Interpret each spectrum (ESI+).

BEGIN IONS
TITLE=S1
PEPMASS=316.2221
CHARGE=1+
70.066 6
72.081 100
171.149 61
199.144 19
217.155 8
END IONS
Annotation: Likely CC(C)C(N)C(=O)NC(C(=O)NC(C(=O)O)C(C)C)C(C)C or a close isomer (C15H29N3O4, [M+H]+). Likely class: Polypeptides. tR 109 s.
Fragment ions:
  217.155 C10H21N2O3+ (loss of C5H9NO)
  199.144 C10H19N2O2+
  171.149 C9H19N2O+
  72.081 C4H10N+
  70.066 C4H8N+
Possible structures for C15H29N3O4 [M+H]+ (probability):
  CC(C)C(N)C(=O)NC(C(=O)NC(C(=O)O)C(C)C)C(C)C (0.72)
  not listed (0.28)

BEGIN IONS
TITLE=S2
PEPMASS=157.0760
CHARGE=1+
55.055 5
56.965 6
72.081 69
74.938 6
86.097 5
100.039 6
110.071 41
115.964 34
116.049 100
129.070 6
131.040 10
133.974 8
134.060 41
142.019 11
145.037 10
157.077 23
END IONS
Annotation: Best ion formula, uncertain: C10H9N2+. This ion alone may not settle the call. Much of the strong signal is not assigned to this ion. tR 102 s.

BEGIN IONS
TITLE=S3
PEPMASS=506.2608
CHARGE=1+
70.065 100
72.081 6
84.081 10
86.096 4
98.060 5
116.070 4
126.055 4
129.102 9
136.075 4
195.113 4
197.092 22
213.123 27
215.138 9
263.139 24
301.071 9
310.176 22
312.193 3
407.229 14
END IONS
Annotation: Best ion formula, uncertain: C24H36N5O7+. This ion alone may not settle the call. tR 128 s.
Fragment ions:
  407.229 C20H31N4O5+ (loss of C4H5NO2)
  310.176 C15H24N3O4+
  301.071 C16H13O6+
  263.139 C14H19N2O3+
  215.138 C10H19N2O3+
  213.123 C10H17N2O3+
  197.092 C9H13N2O3+
  129.102 C6H13N2O+
  116.070 C5H10NO2+
  98.060 C5H8NO+
  86.096 C5H12N+
  84.081 C5H10N+
  72.081 C4H10N+
  70.065 C4H8N+

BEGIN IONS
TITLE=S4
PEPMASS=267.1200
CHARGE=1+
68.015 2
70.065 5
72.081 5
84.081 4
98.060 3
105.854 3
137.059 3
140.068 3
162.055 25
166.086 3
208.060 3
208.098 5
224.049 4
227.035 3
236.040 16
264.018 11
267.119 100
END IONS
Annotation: Fragments with one fitting formula: 98.060 C5H8NO+, 84.081 C5H10N+, 72.081 C4H10N+, 70.065 C4H8N+. Possible markers: 84.081 (lysine or pipecolate immonium), 70.065 (proline immonium). tR 113 s.

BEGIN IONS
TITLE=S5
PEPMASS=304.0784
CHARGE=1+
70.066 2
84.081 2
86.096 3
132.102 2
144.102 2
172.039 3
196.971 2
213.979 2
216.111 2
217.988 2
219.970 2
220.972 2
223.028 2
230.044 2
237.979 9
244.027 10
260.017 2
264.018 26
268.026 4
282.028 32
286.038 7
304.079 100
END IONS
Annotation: Fragments with one fitting formula: 144.102 C7H14NO2+, 132.102 C6H14NO2+, 86.096 C5H12N+, 84.081 C5H10N+, 70.066 C4H8N+. tR 108 s.

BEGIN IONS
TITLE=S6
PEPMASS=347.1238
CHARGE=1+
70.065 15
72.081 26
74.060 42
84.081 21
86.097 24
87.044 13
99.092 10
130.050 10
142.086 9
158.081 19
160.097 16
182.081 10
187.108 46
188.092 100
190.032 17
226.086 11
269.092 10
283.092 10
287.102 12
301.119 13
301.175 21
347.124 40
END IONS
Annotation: Mass differences fit CH2O2 to 301.119, C2H4O2 to 287.102. Tentative formulas, best first: C17H19N2O6+, score 0.75. If right, neutral C17H18N2O6, [M+H]+. If C17H19N2O6+: main product ions: 301.119 C16H17N2O4+, 287.102 C15H15N2O4+, 283.092 C12H15N2O6+, 269.092 C15H13N2O3+, 226.086 C14H12NO2+, 188.092 C8H14NO4+, 182.081 C9H12NO3+, 160.097 C7H14NO3+, 158.081 C7H12NO3+, 142.086 C7H12NO2+, 130.050 C5H8NO3+, 99.092 C5H11N2+, 87.044 C4H7O2+, 86.097 C5H12N+, 84.081 C5H10N+, 74.060 C3H8NO+, 72.081 C4H10N+, 70.065 C4H8N+. tR 128 s.

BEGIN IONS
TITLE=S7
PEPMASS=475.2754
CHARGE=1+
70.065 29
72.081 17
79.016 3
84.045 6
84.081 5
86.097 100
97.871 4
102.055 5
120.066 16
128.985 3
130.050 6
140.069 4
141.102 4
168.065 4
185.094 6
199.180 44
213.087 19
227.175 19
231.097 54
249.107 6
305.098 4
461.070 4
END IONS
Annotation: [M+H]+ of C21H38N4O8; a weak lead is CCC(C)C(N)C(=O)NC(CC(C)C)C(=O)NC(C(=O)NC(CCC(=O)O)C(=O)O)C(C)O or something close to it. tR 125 s.
Fragment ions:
  231.097 C9H15N2O5+
  227.175 C12H23N2O2+
  213.087 C9H13N2O4+
  199.180 C11H23N2O+
  168.065 C8H10NO3+
  130.050 C5H8NO3+
  120.066 C4H10NO3+
  102.055 C4H8NO2+
  86.097 C5H12N+
  84.081 C5H10N+
  84.045 C4H6NO+
  72.081 C4H10N+
  70.065 C4H8N+

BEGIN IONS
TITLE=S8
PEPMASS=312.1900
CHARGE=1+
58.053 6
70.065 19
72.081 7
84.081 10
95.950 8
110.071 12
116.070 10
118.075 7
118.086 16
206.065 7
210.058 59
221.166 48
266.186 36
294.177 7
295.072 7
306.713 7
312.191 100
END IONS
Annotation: Mass differences fit CH2O2 to 266.186. Fragments with one fitting formula: 118.086 C5H12NO2+, 116.070 C5H10NO2+, 110.071 C5H8N3+, 84.081 C5H10N+, 72.081 C4H10N+, 70.065 C4H8N+. Possible markers: 110.071 (histidine immonium), 84.081 (lysine or pipecolate immonium), 70.065 (proline immonium). tR 107 s.

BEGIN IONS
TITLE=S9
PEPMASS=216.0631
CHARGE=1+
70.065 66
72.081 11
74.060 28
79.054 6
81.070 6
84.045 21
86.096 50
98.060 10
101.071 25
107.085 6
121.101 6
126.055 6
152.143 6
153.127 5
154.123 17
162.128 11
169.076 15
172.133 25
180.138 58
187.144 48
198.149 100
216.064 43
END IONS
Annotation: Ion formula C10H11NNaO3+; adduct and structure open. This ion alone may not settle the call. Much of the strong signal is not assigned to this ion. tR 127 s.

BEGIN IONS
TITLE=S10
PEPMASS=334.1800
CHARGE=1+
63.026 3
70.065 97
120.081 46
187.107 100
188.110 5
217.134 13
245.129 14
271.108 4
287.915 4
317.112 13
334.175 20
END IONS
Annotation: Fragments with one fitting formula: 120.081 C8H10N+, 70.065 C4H8N+. Possible markers: 120.081 (phenylalanine immonium), 70.065 (proline immonium). tR 112 s.

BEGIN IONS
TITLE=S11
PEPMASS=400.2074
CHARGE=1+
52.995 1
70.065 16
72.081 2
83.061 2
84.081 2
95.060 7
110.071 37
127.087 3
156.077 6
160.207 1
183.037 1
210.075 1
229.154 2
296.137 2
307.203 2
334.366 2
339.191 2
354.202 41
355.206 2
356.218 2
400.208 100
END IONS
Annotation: Likely formula C18H29N3O7 ([M+H]+, ion C18H30N3O7+). This scan alone may not settle the call. tR 120 s.
Fragment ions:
  400.208 precursor
  356.218 C17H30N3O5+ (loss of CO2)
  354.202 C17H28N3O5+ (loss of CH2O2)
  339.191 C17H27N2O5+ (loss of CH3NO2)
  229.154 C11H21N2O3+
  156.077 C6H10N3O2+
  127.087 C6H11N2O+
  110.071 C5H8N3+
  95.060 C5H7N2+
  84.081 C5H10N+
  83.061 C4H7N2+
  72.081 C4H10N+
  70.065 C4H8N+
Possible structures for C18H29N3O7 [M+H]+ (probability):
  O=C(CCCCCCCC(=O)OCC(O)CO)NC(Cc1cnc[nH]1)C(=O)O (in silico) (0.09)
  CCC(CO)(CO)COC(=O)CCCCC(=O)NC(Cc1cnc[nH]1)C(=O)O (in silico) (0.03)
  not listed (0.88)

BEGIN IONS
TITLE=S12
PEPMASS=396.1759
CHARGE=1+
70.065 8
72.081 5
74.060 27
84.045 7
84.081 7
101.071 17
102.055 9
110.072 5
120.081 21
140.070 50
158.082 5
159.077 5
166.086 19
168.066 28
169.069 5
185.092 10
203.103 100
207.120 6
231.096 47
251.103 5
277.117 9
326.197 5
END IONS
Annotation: [M+H]+ of C18H25N3O7; a weak lead is Thr-Glu-Phe, CC(O)C(N)C(=O)NC(CCC(=O)O)C(=O)NC(Cc1ccccc1)C(=O)O or something close to it. Likely class: Carboxylic acids and derivatives. tR 111 s.
Fragment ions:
  251.103 C12H15N2O4+
  203.103 C8H15N2O4+
  185.092 C8H13N2O3+
  168.066 C8H10NO3+
  166.086 C9H12NO2+
  159.077 C6H11N2O3+
  158.082 C7H12NO3+
  140.070 C7H10NO2+
  120.081 C8H10N+
  110.072 C5H8N3+
  102.055 C4H8NO2+
  101.071 C4H9N2O+
  84.081 C5H10N+
  84.045 C4H6NO+
  74.060 C3H8NO+
  72.081 C4H10N+
  70.065 C4H8N+
Possible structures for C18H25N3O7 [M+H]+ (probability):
  Thr-Glu-Phe, CC(O)C(N)C(=O)NC(CCC(=O)O)C(=O)NC(Cc1ccccc1)C(=O)O (0.67)
  Glu-Thr-Phe, CC(O)C(NC(=O)C(N)CCC(=O)O)C(=O)NC(Cc1ccccc1)C(=O)O (0.07)
  not listed (0.26)

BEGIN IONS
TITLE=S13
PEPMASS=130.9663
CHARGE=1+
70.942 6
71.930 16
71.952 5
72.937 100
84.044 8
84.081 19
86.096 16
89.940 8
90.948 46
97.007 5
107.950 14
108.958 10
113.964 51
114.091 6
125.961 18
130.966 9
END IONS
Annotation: Reads as inorganic or metal-containing ion. tR 99 s.

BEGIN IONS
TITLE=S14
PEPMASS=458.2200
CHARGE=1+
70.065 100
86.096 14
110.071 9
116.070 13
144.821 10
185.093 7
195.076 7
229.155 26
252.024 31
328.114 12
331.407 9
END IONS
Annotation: Fragments with one fitting formula: 116.070 C5H10NO2+, 110.071 C5H8N3+, 86.096 C5H12N+, 70.065 C4H8N+. Possible markers: 70.065 (proline immonium). tR 111 s.

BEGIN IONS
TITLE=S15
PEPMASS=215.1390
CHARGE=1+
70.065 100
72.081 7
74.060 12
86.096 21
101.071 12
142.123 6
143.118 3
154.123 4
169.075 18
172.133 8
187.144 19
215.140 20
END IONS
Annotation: Likely formula C10H18N2O3 ([M+H]+, ion C10H19N2O3+). tR 124 s.
Fragment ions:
  215.140 precursor
  187.144 C9H19N2O2+ (loss of CO)
  172.133 C9H18NO2+ (loss of HNCO)
  142.123 C8H16NO+ (loss of C2H3NO2)
  101.071 C4H9N2O+
  86.096 C5H12N+
  74.060 C3H8NO+
  72.081 C4H10N+
  70.065 C4H8N+
Possible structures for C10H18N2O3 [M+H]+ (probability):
  H-Pro-Val-OH, CC(C)C(NC(=O)C1CCCN1)C(=O)O (0.18)
  CC(C)CC1NC(=O)C(C(C)O)NC1=O (0.05)
  3-butan-2-yl-6-(1-hydroxyethyl)piperazine-2,5-dione, CCC(C)C1NC(=O)C(C(C)O)NC1=O (in silico) (0.03)
  not listed (0.74)

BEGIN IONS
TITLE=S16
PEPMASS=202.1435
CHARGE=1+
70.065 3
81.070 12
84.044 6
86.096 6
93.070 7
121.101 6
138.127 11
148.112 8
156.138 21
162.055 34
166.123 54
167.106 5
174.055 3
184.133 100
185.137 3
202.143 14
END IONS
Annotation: Likely formula C10H19NO3 ([M+H]+, ion C10H20NO3+). tR 112 s.
Fragment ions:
  202.143 precursor
  184.133 C10H18NO2+ (loss of H2O)
  167.106 C10H15O2+ (loss of H2O + NH3)
  166.123 C10H16NO+ (loss of 2 H2O)
  156.138 C9H18NO+ (loss of CH2O2)
  148.112 C10H14N+ (loss of 3 H2O)
  138.127 C9H16N+ (loss of CH2O2 + H2O)
  121.101 C9H13+ (loss of CH7NO3)
  93.070 C7H9+
  86.096 C5H12N+
  84.044 C4H6NO+
  81.070 C6H9+
Possible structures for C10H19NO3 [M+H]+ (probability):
  10-amino-9-oxodecanoic acid, NCC(=O)CCCCCCCC(=O)O (0.10)
  not listed (0.90)

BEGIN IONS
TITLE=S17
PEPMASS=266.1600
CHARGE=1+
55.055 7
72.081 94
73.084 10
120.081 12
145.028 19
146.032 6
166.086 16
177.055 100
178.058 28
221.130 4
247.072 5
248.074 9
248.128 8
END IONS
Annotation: Fragments with one fitting formula: 72.081 C4H10N+, 55.055 C4H7+. tR 119 s.

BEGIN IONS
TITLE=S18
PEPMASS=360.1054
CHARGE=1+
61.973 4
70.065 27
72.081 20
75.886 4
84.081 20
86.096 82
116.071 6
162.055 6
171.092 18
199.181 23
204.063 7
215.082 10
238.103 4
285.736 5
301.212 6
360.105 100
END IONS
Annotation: Fragments with one fitting formula: 171.092 C11H11N2+, 116.071 C5H10NO2+, 86.096 C5H12N+, 84.081 C5H10N+, 72.081 C4H10N+, 70.065 C4H8N+. Possible markers: 86.096 (leucine or isoleucine immonium), 84.081 (lysine or pipecolate immonium), 70.065 (proline immonium). Tentative formulas, best first: C14H14N7O5+, score 0.09. tR 107 s.

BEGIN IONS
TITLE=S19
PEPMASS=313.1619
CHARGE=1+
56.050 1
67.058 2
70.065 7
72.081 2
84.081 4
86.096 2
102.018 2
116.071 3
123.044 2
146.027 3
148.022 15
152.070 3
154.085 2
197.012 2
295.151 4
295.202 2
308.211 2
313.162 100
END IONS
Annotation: Mass differences fit H2O to 295.151. Fragments with one fitting formula: 152.070 C8H10NO2+, 116.071 C5H10NO2+, 86.096 C5H12N+, 84.081 C5H10N+, 72.081 C4H10N+, 70.065 C4H8N+, 56.050 C3H6N+. Possible markers: 84.081 (lysine or pipecolate immonium), 70.065 (proline immonium). tR 124 s.

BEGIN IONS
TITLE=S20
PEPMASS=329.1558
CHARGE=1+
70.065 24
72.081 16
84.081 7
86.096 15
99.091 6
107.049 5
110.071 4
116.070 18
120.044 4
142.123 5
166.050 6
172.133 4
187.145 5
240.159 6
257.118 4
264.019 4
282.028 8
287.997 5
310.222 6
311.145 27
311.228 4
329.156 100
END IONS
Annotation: Mass differences fit H2O to 311.145. Tentative formulas, best first: C12H21N6O5+, score 0.65. If right, neutral C12H20N6O5, [M+H]+. If C12H21N6O5+: assigned ions: 311.145 C12H19N6O4+, 187.145 C9H19N2O2+, 172.133 C9H18NO2+, 166.050 C8H8NO3+, 142.123 C8H16NO+, 120.044 C7H6NO+, 116.070 C5H10NO2+, 110.071 C5H8N3+, 107.049 C7H7O+, 99.091 C5H11N2+, 86.096 C5H12N+, 84.081 C5H10N+, 72.081 C4H10N+, 70.065 C4H8N+. tR 115 s.

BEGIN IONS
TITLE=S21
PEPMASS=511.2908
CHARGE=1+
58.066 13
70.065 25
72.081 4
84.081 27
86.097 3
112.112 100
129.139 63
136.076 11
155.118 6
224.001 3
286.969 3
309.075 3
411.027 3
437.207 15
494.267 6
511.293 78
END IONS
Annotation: Tentative formulas, best first: C28H39N4O5+, score 0.70. If right, neutral C28H38N4O5, [M+H]+. If C28H39N4O5+: fragments: 437.207 C25H29N2O5+, 155.118 C8H15N2O+, 136.076 C8H10NO+, 129.139 C7H17N2+, 112.112 C7H14N+, 84.081 C5H10N+, 72.081 C4H10N+, 70.065 C4H8N+, 58.066 C3H8N+. tR 121 s.

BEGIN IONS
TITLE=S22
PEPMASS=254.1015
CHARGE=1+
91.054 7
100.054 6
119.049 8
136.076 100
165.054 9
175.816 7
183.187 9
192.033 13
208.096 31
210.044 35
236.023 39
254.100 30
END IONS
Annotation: Likely N-Lactoyl-tyrosine (N-Lac-Tyr), CC(O)C(=O)NC(Cc1ccc(O)cc1)C(=O)O or a close isomer (C12H15NO5, [M+H]+). Likely class: Carboxylic acids and derivatives. tR 99 s.
Fragment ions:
  254.100 precursor
  208.096 C11H14NO3+ (loss of CH2O2)
  165.054 C9H9O3+ (loss of C3H7NO2)
  136.076 C8H10NO+
  119.049 C8H7O+
  91.054 C7H7+
Possible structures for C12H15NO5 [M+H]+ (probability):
  N-Lactoyl-tyrosine (N-Lac-Tyr), CC(O)C(=O)NC(Cc1ccc(O)cc1)C(=O)O (0.36)
  3-hydroxypropionyl tyrosine, O=C(CCO)NC(Cc1ccc(O)cc1)C(=O)O (0.05)
  not listed (0.59)

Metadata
Sample origin: Homo sapiens
Mass spectrometer: Q Exactive
Preparation in this study: Fecal samples resuspended in 5 or 50 percent ACN or MeOH; Q Exactive LC-MS/MS.
Sample metadata: material: feces; extract: 5% methanol
Title: Fecal characterization test dataset
